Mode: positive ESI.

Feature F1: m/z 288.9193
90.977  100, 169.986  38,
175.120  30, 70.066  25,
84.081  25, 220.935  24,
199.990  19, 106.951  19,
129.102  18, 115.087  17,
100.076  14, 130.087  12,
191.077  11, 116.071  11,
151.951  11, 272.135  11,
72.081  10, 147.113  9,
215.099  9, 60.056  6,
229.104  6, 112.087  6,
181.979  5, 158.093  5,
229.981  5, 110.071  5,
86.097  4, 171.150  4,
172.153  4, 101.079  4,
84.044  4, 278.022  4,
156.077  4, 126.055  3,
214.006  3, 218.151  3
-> Reads as inorganic or metal-containing ion. A better scan would help confirm this. Confidence 0.76. Observed at 0.2 min.

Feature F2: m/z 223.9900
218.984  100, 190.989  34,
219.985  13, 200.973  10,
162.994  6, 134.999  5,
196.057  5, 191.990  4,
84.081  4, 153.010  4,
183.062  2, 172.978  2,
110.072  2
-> Reads as metal adduct ion. Confidence 0.58. Observed at 0.2 min.

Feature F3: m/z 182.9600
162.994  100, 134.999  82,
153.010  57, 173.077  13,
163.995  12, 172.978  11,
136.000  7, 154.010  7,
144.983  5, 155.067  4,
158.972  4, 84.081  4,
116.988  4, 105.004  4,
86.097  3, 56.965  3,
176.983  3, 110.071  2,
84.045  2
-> Likely calcium adduct ion: CaC6H2NO2Na+. Confidence 0.59. Observed at 0.2 min.

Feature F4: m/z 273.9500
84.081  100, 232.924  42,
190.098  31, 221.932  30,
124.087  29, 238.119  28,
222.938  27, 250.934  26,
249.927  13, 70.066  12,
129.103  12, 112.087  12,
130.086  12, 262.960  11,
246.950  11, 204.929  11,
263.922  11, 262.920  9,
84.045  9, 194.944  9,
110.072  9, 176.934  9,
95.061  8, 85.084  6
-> Reads as inorganic or metal-containing ion. A better scan would help confirm this. Confidence 0.78. Observed at 0.2 min.

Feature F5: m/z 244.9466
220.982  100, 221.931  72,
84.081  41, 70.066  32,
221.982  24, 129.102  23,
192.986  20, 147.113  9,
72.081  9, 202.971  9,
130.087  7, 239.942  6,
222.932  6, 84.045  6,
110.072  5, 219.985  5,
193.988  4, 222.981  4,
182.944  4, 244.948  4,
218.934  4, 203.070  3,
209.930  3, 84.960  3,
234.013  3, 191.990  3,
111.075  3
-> Reads as inorganic or metal-containing ion. A better scan would help confirm this. Confidence 0.78. Observed at 0.2 min.

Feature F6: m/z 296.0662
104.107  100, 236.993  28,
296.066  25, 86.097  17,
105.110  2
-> [M+K]+ of C8H20NO6P, probably Glycero-3-phosphocholine, C[N+](C)(C)CCOP(=O)([O-])OCC(O)CO. Confidence 0.87. Observed at 0.2 min.
Fragment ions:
296.066 C8H20KNO6P+ (precursor)
236.993 C5H11KO6P+ from *CCOP(=O)([O-])OCC(O)CO
104.107 C5H14NO+ choline
86.097 C5H12N+
Possible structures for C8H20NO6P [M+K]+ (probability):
0.87 Glycero-3-phosphocholine, C[N+](C)(C)CCOP(=O)([O-])OCC(O)CO
0.13 none of these

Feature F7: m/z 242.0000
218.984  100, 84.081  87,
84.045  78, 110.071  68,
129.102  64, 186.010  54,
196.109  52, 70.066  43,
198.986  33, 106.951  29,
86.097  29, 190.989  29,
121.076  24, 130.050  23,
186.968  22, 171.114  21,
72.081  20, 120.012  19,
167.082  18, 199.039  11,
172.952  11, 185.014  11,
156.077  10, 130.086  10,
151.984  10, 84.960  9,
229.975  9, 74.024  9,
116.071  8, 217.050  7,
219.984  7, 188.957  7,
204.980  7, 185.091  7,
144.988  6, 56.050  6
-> Reads as inorganic or metal-containing ion. A better scan would help confirm this. Confidence 0.78. Observed at 0.2 min.

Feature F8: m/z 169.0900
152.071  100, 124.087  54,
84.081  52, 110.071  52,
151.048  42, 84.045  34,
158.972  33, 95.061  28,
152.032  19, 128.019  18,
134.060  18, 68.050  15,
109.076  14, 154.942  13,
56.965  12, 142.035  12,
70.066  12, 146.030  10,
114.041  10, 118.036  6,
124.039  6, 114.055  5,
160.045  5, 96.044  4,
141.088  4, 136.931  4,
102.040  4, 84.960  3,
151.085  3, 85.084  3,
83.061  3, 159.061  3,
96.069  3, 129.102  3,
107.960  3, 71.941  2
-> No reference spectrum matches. Formula: undetermined. Observed at 0.2 min.

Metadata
Organism: Mus musculus
Mass spectrometer: Q Exactive
Preparation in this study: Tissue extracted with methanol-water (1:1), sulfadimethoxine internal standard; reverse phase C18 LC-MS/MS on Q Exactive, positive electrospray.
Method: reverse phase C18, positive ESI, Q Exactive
Material: caecum
Extract: methanol-water (1:1)
Data set: ABX 3D Mouse Plates 1-16
